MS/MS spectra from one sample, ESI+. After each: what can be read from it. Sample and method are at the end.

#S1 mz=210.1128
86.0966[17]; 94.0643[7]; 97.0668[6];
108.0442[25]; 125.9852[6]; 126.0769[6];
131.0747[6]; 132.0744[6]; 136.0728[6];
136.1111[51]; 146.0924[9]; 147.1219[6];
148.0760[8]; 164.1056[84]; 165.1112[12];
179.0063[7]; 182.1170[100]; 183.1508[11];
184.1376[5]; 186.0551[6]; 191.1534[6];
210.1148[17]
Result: Ion C11H16NO3+, likely [M+H]+ of C11H15NO3; structure open. This scan alone may not settle the call. Retention 187 s.
Peaks:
- 182.1170 = C10H16NO2+ (CO lost)
- 164.1056 = C10H14NO+ (CH2O2 lost)
- 148.0760 = C9H10NO+ (C2H6O2 lost)
- 136.1111 = C9H14N+ (C2H2O3 lost)
- 108.0442 = C6H6NO+
- 94.0643 = C6H8N+
- 86.0966 = C5H12N+

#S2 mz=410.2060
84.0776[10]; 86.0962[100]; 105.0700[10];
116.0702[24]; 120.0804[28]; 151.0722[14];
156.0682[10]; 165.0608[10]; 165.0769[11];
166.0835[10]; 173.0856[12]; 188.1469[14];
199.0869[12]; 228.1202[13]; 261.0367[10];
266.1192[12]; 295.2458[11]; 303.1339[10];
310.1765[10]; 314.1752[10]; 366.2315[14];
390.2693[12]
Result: Low-mass fragments fit 120.0804 C8H10N+, 116.0702 C5H10NO2+, 105.0700 C8H9+, 86.0962 C5H12N+. Commonly read as 120.0804 (phenylalanine immonium), 86.0962 (leucine or isoleucine immonium), though other structures fit. No formula scored well. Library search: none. Retention 188 s.

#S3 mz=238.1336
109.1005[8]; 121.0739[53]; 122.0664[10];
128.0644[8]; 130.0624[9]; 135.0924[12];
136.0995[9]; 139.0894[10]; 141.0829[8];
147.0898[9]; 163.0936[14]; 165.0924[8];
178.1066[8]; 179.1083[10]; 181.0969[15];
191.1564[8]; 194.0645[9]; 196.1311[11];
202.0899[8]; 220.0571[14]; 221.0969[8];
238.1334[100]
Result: Low-mass fragments fit 109.1005 C8H13+. No formula scored well. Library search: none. Retention 191 s.

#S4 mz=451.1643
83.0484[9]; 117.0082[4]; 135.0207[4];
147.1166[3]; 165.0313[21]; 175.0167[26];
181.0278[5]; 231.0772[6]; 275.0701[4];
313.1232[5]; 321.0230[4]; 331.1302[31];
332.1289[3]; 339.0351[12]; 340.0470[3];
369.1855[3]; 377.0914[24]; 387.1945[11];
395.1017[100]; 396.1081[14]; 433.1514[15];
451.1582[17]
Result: Neutral losses: H2O to 433.1514, C4H8 to 395.1017. Ranked ion formulas (unconfirmed): C21H28N2O7P+ 0.20. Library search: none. Retention 206 s.

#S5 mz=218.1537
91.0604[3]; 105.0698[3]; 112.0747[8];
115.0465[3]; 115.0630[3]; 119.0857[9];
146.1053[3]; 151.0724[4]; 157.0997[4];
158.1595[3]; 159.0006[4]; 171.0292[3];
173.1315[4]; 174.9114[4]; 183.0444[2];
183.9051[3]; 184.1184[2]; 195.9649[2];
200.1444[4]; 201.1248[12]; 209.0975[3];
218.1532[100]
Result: Ion C14H20NO+, likely [M+H]+ of C14H19NO; structure open. Retention 208 s.

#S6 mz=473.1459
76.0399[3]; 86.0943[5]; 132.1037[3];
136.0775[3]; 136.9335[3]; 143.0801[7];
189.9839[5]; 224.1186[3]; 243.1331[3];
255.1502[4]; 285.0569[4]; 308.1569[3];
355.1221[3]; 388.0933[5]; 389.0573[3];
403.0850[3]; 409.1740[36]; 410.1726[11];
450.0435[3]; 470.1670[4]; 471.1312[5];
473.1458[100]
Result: Low-mass fragments fit 76.0399 C2H6NO2+. No formula scored well. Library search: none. Retention 214 s.

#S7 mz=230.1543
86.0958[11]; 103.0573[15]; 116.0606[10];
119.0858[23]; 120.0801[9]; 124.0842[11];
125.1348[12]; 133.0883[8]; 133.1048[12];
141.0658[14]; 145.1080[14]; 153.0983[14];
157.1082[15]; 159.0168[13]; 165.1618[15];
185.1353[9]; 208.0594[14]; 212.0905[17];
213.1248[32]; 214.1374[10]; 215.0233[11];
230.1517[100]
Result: Tentative composition C15H20NO+. Retention 217 s.

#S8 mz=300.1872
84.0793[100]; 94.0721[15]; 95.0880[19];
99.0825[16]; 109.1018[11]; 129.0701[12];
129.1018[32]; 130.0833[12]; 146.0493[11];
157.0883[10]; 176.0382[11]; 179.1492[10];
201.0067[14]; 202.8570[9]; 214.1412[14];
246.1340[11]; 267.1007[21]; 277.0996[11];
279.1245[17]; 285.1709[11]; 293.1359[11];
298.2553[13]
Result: Low-mass fragments fit 84.0793 C5H10N+. Commonly read as 84.0793 (lysine or pipecolate immonium), though other structures fit. No formula scored well. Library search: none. Retention 217 s.

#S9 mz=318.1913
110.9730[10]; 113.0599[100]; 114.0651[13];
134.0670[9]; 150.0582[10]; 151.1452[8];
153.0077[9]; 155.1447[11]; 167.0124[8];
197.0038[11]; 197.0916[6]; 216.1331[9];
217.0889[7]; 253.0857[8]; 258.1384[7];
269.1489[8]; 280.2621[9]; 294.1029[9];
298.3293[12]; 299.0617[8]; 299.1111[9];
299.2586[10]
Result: Tentative composition C15H28NO6+. Retention 226 s.
Peaks:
- 113.0599 = C6H9O2+

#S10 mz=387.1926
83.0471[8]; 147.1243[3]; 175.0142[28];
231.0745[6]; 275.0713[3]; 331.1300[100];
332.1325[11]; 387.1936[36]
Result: Neutral losses: C4H8 to 331.1300. Ranked ion formulas (unconfirmed): C21H27N2O5+ 0.16. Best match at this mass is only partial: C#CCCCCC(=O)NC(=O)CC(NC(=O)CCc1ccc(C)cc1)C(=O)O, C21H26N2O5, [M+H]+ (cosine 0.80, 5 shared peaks). Retention 234 s.

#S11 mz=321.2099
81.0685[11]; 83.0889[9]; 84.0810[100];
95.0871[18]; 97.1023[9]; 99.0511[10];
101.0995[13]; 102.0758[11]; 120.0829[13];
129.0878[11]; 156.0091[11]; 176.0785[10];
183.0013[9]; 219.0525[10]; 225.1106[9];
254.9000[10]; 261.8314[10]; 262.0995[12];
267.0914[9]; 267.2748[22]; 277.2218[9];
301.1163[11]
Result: Low-mass fragments fit 84.0810 C5H10N+. Commonly read as 84.0810 (lysine or pipecolate immonium), though other structures fit. No formula scored well. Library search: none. Retention 269 s.

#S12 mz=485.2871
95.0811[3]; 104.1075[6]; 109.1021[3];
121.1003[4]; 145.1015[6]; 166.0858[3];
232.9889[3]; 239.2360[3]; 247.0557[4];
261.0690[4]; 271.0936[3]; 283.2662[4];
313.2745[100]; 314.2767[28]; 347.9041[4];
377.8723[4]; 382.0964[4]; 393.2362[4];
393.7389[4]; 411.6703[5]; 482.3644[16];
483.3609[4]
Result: Likely the lipid LPG 16:0 (C22H45O9P, [M+H]+). Retention 316 s.
Peaks:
- 393.2362 = C19H38O6P+ (C3H8O3 lost)
- 313.2745 = C19H37O3+
- 145.1015 = C11H13+

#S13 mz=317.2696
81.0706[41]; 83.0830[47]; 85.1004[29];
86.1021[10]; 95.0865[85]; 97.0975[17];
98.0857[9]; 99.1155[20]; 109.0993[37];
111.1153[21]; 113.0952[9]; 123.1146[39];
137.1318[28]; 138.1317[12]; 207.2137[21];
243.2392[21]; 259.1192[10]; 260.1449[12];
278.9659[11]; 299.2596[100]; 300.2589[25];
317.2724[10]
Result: Tentative composition C18H37O4+. This ion alone may not settle the call. Retention 335 s.
Peaks:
- 299.2596 = C18H35O3+ (H2O lost)
- 137.1318 = C10H17+
- 113.0952 = C7H13O+
- 99.1155 = C7H15+
- 95.0865 = C7H11+
- 85.1004 = C6H13+
- 81.0706 = C6H9+

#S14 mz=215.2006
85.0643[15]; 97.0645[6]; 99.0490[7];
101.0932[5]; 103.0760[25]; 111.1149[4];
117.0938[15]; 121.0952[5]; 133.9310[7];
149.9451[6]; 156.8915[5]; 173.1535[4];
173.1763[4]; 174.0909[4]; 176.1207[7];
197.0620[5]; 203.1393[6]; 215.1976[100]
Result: Neutral losses: C3H6 to 173.1535. Low-mass fragments fit 103.0760 C5H11O2+. No formula scored well. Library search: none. Retention 381 s.

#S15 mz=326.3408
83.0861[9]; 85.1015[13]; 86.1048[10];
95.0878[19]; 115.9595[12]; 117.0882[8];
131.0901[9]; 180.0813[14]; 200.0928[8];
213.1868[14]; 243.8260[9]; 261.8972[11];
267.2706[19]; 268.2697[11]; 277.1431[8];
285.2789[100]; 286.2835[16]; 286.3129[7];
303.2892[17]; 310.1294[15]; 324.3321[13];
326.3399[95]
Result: Tentative composition C21H44NO+. The call may need more than this one scan. Some main peaks are unassigned, so the spectrum may be mixed. Retention 446 s.

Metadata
Organism listed for the study: Homo sapiens
MS platform: maXis
This injection: medium: reinforced clostridial medium; setting: aerobic; method: C18 reverse phase, positive ESI, maXis Impact HD; extract: SPE, 100% methanol elution; material: culture supernatant
Project: HMP cultures full set
MassIVE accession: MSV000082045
